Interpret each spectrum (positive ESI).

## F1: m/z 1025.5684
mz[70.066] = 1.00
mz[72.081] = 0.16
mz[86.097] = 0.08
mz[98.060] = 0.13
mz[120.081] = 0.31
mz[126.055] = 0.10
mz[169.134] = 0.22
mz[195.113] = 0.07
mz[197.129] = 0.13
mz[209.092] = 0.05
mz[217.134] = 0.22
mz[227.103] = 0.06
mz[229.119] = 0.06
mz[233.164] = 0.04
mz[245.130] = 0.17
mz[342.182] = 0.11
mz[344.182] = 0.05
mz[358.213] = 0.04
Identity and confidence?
Best ion formula, uncertain: C50H77N10O13+. Confidence 0.75. Retention 358 s.
Peak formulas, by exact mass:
- 358.213 C20H28N3O3+
- 344.182 C15H26N3O6+
- 342.182 C19H24N3O3+
- 245.130 C14H17N2O2+
- 233.164 C14H21N2O+
- 229.119 C10H17N2O4+
- 227.103 C10H15N2O4+
- 217.134 C13H17N2O+
- 209.092 C10H13N2O3+
- 197.129 C10H17N2O2+
- 195.113 C10H15N2O2+
- 169.134 C9H17N2O+
- 126.055 C6H8NO2+
- 120.081 C8H10N+
- 98.060 C5H8NO+
- 86.097 C5H12N+
- 72.081 C4H10N+
- 70.066 C4H8N+

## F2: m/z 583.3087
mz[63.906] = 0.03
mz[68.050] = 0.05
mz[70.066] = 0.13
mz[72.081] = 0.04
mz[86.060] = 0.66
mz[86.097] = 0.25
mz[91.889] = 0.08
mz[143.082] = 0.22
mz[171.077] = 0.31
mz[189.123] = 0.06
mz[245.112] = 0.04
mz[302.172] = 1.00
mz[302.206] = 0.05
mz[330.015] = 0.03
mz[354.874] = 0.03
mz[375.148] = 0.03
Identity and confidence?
Best ion formula, uncertain: C26H43N6O9+. Confidence 0.80. Retention 358 s.
Peak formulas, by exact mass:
- 302.172 C13H24N3O5+
- 189.123 C8H17N2O3+
- 171.077 C7H11N2O3+
- 143.082 C6H11N2O2+
- 86.097 C5H12N+
- 86.060 C4H8NO+
- 70.066 C4H8N+
- 68.050 C4H6N+

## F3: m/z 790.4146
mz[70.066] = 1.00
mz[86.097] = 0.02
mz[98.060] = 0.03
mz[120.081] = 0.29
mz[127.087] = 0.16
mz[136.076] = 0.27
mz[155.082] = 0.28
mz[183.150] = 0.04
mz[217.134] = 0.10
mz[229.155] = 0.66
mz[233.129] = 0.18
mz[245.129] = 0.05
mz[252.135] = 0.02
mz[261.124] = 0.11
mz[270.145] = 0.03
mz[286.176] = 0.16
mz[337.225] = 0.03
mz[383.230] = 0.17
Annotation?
Tentatively CCC(C)C(NC(=O)C1CCCN1C(=O)CNC(=O)C1CCCN1C(=O)C(Cc1ccccc1)NC(=O)C1CCCN1C(=O)C(N)Cc1ccc(O)cc1)C(=O)O or a related isomer (C41H55N7O9, [M+H]+). Confidence 0.70. Retention 360 s.
Ranked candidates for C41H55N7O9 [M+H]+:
- CCC(C)C(NC(=O)C1CCCN1C(=O)CNC(=O)C1CCCN1C(=O)C(Cc1ccccc1)NC(=O)C1CCCN1C(=O)C(N)Cc1ccc(O)cc1)C(=O)O (0.70)
- CC(C)CC(NC(=O)C1CCCN1C(=O)CNC(=O)C1CCCN1C(=O)C(Cc1ccccc1)NC(=O)C1CCCN1C(=O)C(N)Cc1ccc(O)cc1)C(=O)O (in silico) (0.03)
- other (0.27)
Peak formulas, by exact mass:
- 383.230 C18H31N4O5+
- 286.176 C13H24N3O4+
- 261.124 C14H17N2O3+
- 245.129 C14H17N2O2+
- 233.129 C13H17N2O2+
- 229.155 C11H21N2O3+
- 217.134 C13H17N2O+
- 183.150 C10H19N2O+
- 155.082 C7H11N2O2+
- 136.076 C8H10NO+
- 127.087 C6H11N2O+
- 120.081 C8H10N+
- 70.066 C4H8N+

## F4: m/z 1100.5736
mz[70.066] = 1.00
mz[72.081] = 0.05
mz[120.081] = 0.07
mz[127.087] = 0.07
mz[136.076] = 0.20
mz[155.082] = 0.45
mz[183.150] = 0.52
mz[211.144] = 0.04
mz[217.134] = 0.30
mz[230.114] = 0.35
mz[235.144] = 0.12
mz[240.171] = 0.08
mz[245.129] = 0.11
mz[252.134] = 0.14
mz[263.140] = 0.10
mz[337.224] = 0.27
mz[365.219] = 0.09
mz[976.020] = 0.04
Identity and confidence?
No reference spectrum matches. No formula scored well. Small ions: 155.082 C7H11N2O2+, 136.076 C8H10NO+, 127.087 C6H11N2O+, 120.081 C8H10N+, 70.066 C4H8N+. Commonly read as 136.076 (tyrosine immonium), 70.066 (proline immonium), though other structures fit. Retention 365 s.

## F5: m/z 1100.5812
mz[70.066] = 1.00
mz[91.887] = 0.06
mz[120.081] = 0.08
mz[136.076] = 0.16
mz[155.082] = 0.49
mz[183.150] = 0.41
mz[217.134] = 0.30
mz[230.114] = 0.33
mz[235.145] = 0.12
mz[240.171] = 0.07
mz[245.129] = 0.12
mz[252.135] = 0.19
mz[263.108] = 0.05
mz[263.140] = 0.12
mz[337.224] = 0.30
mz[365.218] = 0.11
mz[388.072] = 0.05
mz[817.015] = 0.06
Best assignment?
Tentatively CCC(C)C(NC(=O)C1CCCN1C(=O)CNC(=O)C1CCCN1C(=O)C(Cc1ccccc1)NC(=O)C1CCCN1C(=O)C(Cc1ccc(O)cc1)NC(=O)C(N)C(C)C)C(=O)N1CCCC1C(=O)NC(CC(N)=O)C(=O)O or a related isomer (C55H77N11O13, [M+H]+). Class: Carboxylic acids and derivatives. Confidence 0.55. Retention 366 s.
Ranked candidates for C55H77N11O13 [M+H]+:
- CCC(C)C(NC(=O)C1CCCN1C(=O)CNC(=O)C1CCCN1C(=O)C(Cc1ccccc1)NC(=O)C1CCCN1C(=O)C(Cc1ccc(O)cc1)NC(=O)C(N)C(C)C)C(=O)N1CCCC1C(=O)NC(CC(N)=O)C(=O)O (0.55)
- other (0.45)
Peak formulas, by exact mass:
- 263.140 C14H19N2O3+
- 263.108 C18H15O2+
- 252.135 C12H18N3O3+
- 245.129 C14H17N2O2+
- 240.171 C12H22N3O2+
- 235.145 C13H19N2O2+
- 230.114 C9H16N3O4+
- 217.134 C13H17N2O+
- 183.150 C10H19N2O+
- 155.082 C7H11N2O2+
- 136.076 C8H10NO+
- 120.081 C8H10N+
- 70.066 C4H8N+

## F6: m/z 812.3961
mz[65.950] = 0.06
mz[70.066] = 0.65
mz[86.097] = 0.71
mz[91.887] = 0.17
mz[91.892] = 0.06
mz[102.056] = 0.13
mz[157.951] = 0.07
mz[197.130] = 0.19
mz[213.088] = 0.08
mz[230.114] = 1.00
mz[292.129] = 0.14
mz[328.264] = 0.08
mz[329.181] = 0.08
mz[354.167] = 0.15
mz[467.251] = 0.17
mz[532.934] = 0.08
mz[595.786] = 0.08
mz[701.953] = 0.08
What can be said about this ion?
Tentatively CCC(C)C(NC(=O)C1CCCN1C(=O)CNC(=O)C1CCCN1C(=O)C(Cc1ccccc1)NC(=O)C1CCCN1C(=O)C(N)Cc1ccc(O)cc1)C(=O)O or a related isomer (C41H55N7O9, [M+Na]+). Another ion of the same compound would help confirm this. Confidence 0.63. Retention 367 s.
Peak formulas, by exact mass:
- 467.251 C22H35N4O7+
- 354.167 C16H24N3O6+
- 329.181 C13H29O9+
- 328.264 C22H34NO+
- 230.114 C9H16N3O4+
- 102.056 C4H8NO2+
- 86.097 C5H12N+
- 70.066 C4H8N+

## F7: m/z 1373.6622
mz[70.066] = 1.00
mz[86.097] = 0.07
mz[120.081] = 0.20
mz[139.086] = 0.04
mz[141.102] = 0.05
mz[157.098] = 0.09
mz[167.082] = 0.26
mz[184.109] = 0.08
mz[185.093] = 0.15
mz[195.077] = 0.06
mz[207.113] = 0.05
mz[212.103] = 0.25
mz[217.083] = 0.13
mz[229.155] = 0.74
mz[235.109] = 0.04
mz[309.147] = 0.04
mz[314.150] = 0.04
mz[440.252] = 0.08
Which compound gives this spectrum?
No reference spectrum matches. No formula scored well. Small ions: 167.082 C8H11N2O2+, 157.098 C7H13N2O2+, 141.102 C7H13N2O+, 120.081 C8H10N+, 86.097 C5H12N+, 70.066 C4H8N+. Commonly read as 120.081 (phenylalanine immonium), 70.066 (proline immonium), though other structures fit. Retention 369 s.

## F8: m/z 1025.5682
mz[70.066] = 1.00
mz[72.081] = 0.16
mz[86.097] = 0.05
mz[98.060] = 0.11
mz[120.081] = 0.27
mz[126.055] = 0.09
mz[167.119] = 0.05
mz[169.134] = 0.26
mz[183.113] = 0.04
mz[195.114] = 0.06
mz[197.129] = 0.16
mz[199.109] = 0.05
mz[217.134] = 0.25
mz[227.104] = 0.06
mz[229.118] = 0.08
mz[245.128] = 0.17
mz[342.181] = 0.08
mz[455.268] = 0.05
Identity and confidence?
Best ion formula, uncertain: C50H77N10O13+. Confidence 0.75. Retention 369 s.
Peak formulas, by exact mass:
- 455.268 C26H31N8+
- 245.128 C14H17N2O2+
- 229.118 C10H17N2O4+
- 217.134 C13H17N2O+
- 199.109 C9H15N2O3+
- 197.129 C10H17N2O2+
- 195.114 C10H15N2O2+
- 183.113 C9H15N2O2+
- 169.134 C9H17N2O+
- 167.119 C9H15N2O+
- 126.055 C6H8NO2+
- 120.081 C8H10N+
- 98.060 C5H8NO+
- 86.097 C5H12N+
- 72.081 C4H10N+
- 70.066 C4H8N+

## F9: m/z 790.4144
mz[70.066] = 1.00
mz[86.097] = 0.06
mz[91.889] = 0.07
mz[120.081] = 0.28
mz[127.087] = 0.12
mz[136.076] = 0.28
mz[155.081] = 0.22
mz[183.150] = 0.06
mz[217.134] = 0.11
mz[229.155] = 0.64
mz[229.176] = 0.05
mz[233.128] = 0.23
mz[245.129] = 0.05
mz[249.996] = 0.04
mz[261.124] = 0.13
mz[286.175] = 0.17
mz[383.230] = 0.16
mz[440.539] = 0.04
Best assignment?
Tentatively CCC(C)C(NC(=O)C1CCCN1C(=O)CNC(=O)C1CCCN1C(=O)C(Cc1ccccc1)NC(=O)C1CCCN1C(=O)C(N)Cc1ccc(O)cc1)C(=O)O or a related isomer (C41H55N7O9, [M+H]+). Confidence 0.70. Retention 371 s.
Ranked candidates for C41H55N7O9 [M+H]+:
- CCC(C)C(NC(=O)C1CCCN1C(=O)CNC(=O)C1CCCN1C(=O)C(Cc1ccccc1)NC(=O)C1CCCN1C(=O)C(N)Cc1ccc(O)cc1)C(=O)O (0.70)
- CC(C)CC(NC(=O)C1CCCN1C(=O)CNC(=O)C1CCCN1C(=O)C(Cc1ccccc1)NC(=O)C1CCCN1C(=O)C(N)Cc1ccc(O)cc1)C(=O)O (in silico) (0.03)
- other (0.27)
Peak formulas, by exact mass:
- 383.230 C18H31N4O5+
- 286.175 C11H22N6O3+•
- 261.124 C14H17N2O3+
- 245.129 C14H17N2O2+
- 233.128 C13H17N2O2+
- 229.155 C11H21N2O3+
- 217.134 C13H17N2O+
- 183.150 C10H19N2O+
- 155.081 C7H11N2O2+
- 136.076 C8H10NO+
- 127.087 C6H11N2O+
- 120.081 C8H10N+
- 86.097 C5H12N+
- 70.066 C4H8N+

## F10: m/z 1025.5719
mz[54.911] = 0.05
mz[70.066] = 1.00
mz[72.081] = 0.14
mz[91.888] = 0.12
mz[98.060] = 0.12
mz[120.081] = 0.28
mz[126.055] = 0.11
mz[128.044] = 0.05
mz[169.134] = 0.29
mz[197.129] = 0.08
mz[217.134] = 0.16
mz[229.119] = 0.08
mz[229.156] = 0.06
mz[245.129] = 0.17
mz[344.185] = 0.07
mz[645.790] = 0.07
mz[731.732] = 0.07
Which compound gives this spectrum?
Ion C50H77N10O13+, likely [M+H]+ of C50H76N10O13; structure open. Confidence 0.72. Retention 372 s.
Peak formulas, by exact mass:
- 245.129 C14H17N2O2+
- 229.119 C10H17N2O4+
- 217.134 C13H17N2O+
- 197.129 C10H17N2O2+
- 169.134 C9H17N2O+
- 126.055 C6H8NO2+
- 120.081 C8H10N+
- 98.060 C5H8NO+
- 72.081 C4H10N+
- 70.066 C4H8N+

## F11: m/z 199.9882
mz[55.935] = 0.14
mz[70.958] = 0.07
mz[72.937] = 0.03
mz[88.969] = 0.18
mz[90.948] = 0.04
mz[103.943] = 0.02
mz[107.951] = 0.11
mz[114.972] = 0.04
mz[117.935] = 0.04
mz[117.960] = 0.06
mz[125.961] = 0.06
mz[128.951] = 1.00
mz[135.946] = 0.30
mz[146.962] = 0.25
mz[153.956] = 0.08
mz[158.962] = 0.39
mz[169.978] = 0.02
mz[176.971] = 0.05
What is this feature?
Likely inorganic or metal-containing ion. Confidence 0.80. Retention 373 s.

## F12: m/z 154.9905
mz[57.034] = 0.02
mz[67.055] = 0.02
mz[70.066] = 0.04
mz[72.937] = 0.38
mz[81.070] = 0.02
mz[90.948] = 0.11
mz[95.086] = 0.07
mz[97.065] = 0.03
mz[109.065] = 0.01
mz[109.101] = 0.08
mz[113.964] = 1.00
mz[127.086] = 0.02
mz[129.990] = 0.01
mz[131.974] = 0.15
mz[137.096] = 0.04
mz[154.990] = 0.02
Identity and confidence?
Likely inorganic or metal-containing ion. Confidence 0.80. Retention 374 s.

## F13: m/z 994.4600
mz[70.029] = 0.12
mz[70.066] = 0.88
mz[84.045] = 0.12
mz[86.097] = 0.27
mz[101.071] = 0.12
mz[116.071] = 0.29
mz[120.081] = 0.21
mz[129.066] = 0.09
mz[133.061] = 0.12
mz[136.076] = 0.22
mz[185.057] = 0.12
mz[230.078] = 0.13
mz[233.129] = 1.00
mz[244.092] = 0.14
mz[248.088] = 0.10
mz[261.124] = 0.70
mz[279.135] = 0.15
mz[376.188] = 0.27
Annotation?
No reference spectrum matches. No formula scored well. Small ions: 136.076 C8H10NO+, 129.066 C5H9N2O2+, 120.081 C8H10N+, 116.071 C5H10NO2+, 101.071 C4H9N2O+, 86.097 C5H12N+, 84.045 C4H6NO+, 70.066 C4H8N+, 70.029 C3H4NO+. Commonly read as 136.076 (tyrosine immonium), 120.081 (phenylalanine immonium), 70.066 (proline immonium), though other structures fit. Retention 374 s.

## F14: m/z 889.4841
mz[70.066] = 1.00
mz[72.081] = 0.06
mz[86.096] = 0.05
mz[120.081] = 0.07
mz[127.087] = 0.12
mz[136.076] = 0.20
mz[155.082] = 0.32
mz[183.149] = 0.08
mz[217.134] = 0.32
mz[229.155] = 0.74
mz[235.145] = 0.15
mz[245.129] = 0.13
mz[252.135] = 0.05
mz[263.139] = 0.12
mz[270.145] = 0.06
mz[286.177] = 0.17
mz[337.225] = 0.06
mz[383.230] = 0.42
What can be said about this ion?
Tentatively CCC(C)C(NC(=O)C1CCCN1C(=O)CNC(=O)C1CCCN1C(=O)C(Cc1ccccc1)NC(=O)C1CCCN1C(=O)C(Cc1ccc(O)cc1)NC(=O)C(N)C(C)C)C(=O)O or a related isomer (C46H64N8O10, [M+H]+). Class: Carboxylic acids and derivatives. Confidence 0.52. Retention 375 s.
Ranked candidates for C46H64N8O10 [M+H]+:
- CCC(C)C(NC(=O)C1CCCN1C(=O)CNC(=O)C1CCCN1C(=O)C(Cc1ccccc1)NC(=O)C1CCCN1C(=O)C(Cc1ccc(O)cc1)NC(=O)C(N)C(C)C)C(=O)O (0.23)
- CCC(C)C(NC(=O)C1CCCN1C(=O)CNC(=O)C1CCCN1C(=O)C(Cc1ccccc1)NC(=O)C1CCCN1C(=O)C(NC(=O)C(N)Cc1ccc(O)cc1)C(C)C)C(=O)O (in silico) (0.03)
- other (0.74)
Peak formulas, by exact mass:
- 286.177 C13H24N3O4+
- 270.145 C12H20N3O4+
- 263.139 C14H19N2O3+
- 252.135 C12H18N3O3+
- 245.129 C14H17N2O2+
- 235.145 C13H19N2O2+
- 229.155 C11H21N2O3+
- 217.134 C13H17N2O+
- 183.149 C10H19N2O+
- 155.082 C7H11N2O2+
- 136.076 C8H10NO+
- 127.087 C6H11N2O+
- 120.081 C8H10N+
- 86.096 C5H12N+
- 72.081 C4H10N+
- 70.066 C4H8N+

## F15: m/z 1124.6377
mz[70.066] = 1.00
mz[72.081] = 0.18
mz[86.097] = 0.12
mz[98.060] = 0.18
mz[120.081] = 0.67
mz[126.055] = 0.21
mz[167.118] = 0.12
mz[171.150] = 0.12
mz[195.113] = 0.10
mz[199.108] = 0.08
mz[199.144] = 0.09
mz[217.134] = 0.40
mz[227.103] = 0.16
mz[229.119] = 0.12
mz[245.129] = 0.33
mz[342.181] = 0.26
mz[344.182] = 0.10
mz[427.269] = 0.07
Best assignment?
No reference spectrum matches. No formula scored well. Small ions: 171.150 C9H19N2O+, 167.118 C9H15N2O+, 126.055 C6H8NO2+, 120.081 C8H10N+, 98.060 C5H8NO+, 86.097 C5H12N+, 72.081 C4H10N+, 70.066 C4H8N+. Commonly read as 120.081 (phenylalanine immonium), 70.066 (proline immonium), though other structures fit. Retention 376 s.

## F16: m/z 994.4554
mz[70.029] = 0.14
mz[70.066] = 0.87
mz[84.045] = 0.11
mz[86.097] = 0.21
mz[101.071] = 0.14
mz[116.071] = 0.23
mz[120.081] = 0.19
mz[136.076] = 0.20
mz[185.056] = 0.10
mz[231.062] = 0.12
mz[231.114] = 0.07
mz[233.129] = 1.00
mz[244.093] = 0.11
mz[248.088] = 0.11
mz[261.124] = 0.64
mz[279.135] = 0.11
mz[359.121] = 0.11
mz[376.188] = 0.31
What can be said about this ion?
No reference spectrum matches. No formula scored well. Small ions: 136.076 C8H10NO+, 120.081 C8H10N+, 116.071 C5H10NO2+, 101.071 C4H9N2O+, 86.097 C5H12N+, 84.045 C4H6NO+, 70.066 C4H8N+, 70.029 C3H4NO+. Commonly read as 136.076 (tyrosine immonium), 120.081 (phenylalanine immonium), 86.097 (leucine or isoleucine immonium), though other structures fit. Retention 379 s.

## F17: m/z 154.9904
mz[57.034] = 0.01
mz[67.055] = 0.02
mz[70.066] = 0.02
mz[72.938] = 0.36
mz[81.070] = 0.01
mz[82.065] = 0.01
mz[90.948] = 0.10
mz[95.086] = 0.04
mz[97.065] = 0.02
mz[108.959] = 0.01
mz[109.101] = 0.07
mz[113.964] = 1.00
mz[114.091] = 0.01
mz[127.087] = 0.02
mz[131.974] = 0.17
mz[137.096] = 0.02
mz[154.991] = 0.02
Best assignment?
Likely inorganic or metal-containing ion. Confidence 0.80. Retention 379 s.

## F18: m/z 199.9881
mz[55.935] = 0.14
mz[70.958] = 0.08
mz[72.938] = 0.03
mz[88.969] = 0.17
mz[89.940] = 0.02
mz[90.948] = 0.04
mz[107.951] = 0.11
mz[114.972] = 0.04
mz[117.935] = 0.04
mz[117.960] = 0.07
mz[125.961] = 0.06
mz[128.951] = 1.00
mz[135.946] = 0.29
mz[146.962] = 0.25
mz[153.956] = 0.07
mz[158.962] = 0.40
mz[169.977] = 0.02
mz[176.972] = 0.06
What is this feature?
Likely inorganic or metal-containing ion. Confidence 0.80. Retention 380 s.

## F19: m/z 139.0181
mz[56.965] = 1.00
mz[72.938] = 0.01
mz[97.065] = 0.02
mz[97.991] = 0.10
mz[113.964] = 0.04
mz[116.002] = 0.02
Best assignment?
Likely calcium adduct ion: CaC4H7N2O+. Confidence 0.92. Retention 383 s.

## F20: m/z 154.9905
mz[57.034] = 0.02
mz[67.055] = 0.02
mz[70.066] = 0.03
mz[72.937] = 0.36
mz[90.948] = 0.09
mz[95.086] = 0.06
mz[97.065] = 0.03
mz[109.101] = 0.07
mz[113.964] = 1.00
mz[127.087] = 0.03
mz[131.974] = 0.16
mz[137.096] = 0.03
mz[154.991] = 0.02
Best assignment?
Likely inorganic or metal-containing ion. Confidence 0.80. Retention 384 s.

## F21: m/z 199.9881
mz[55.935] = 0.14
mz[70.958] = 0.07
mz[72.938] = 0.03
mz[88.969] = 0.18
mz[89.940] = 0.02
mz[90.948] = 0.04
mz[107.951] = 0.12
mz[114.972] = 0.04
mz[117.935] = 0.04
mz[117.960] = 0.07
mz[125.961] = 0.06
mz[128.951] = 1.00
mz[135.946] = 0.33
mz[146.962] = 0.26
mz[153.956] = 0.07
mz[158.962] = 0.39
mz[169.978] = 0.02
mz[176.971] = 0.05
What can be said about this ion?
Likely inorganic or metal-containing ion. Confidence 0.80. Retention 385 s.

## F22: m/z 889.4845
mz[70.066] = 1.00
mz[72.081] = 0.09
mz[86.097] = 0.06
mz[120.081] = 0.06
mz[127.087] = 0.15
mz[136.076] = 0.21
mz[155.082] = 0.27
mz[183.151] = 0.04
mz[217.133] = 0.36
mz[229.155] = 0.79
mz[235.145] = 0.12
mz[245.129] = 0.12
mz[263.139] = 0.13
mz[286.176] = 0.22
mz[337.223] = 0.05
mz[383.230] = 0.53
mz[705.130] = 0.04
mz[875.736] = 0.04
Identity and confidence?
Tentatively CCC(C)C(NC(=O)C1CCCN1C(=O)CNC(=O)C1CCCN1C(=O)C(Cc1ccccc1)NC(=O)C1CCCN1C(=O)C(Cc1ccc(O)cc1)NC(=O)C(N)C(C)C)C(=O)O or a related isomer (C46H64N8O10, [M+H]+). Class: Carboxylic acids and derivatives. Confidence 0.52. Retention 386 s.
Ranked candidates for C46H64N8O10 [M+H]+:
- CCC(C)C(NC(=O)C1CCCN1C(=O)CNC(=O)C1CCCN1C(=O)C(Cc1ccccc1)NC(=O)C1CCCN1C(=O)C(Cc1ccc(O)cc1)NC(=O)C(N)C(C)C)C(=O)O (0.23)
- CCC(C)C(NC(=O)C1CCCN1C(=O)CNC(=O)C1CCCN1C(=O)C(Cc1ccccc1)NC(=O)C1CCCN1C(=O)C(NC(=O)C(N)Cc1ccc(O)cc1)C(C)C)C(=O)O (in silico) (0.03)
- other (0.74)
Peak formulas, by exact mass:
- 337.223 C16H33O7+
- 286.176 C13H24N3O4+
- 263.139 C14H19N2O3+
- 245.129 C14H17N2O2+
- 235.145 C13H19N2O2+
- 229.155 C11H21N2O3+
- 217.133 C13H17N2O+
- 155.082 C7H11N2O2+
- 136.076 C8H10NO+
- 127.087 C6H11N2O+
- 120.081 C8H10N+
- 86.097 C5H12N+
- 72.081 C4H10N+
- 70.066 C4H8N+

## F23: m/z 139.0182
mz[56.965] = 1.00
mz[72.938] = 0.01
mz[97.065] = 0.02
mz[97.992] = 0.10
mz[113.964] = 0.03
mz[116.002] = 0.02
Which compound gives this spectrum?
Likely calcium adduct ion: CaC4H7N2O+. Confidence 0.92. Retention 389 s.

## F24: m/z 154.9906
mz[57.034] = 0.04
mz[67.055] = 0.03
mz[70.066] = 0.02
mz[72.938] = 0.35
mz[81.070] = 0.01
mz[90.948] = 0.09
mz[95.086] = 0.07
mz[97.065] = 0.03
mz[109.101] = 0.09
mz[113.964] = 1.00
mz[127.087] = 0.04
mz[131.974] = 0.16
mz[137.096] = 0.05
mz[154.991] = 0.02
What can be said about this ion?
Likely inorganic or metal-containing ion. Confidence 0.80. Retention 389 s.

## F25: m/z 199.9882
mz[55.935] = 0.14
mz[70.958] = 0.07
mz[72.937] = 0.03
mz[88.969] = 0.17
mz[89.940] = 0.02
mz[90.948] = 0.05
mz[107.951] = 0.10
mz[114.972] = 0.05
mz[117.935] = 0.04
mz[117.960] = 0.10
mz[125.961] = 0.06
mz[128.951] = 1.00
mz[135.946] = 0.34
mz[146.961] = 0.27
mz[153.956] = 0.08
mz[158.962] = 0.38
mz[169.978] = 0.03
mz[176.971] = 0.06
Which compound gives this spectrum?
Likely inorganic or metal-containing ion. Confidence 0.80. Retention 396 s.

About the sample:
Organism or sample type: Bifidobacterium adolescentis
MS platform: Q Exactive
This injection: medium: diluted BHI (5x) with added chemical compounds; time: 48 h; extract: methanol-water (1:1); setting: anaerobic culture; method: C18 reverse phase, positive mode, Q Exactive
Project: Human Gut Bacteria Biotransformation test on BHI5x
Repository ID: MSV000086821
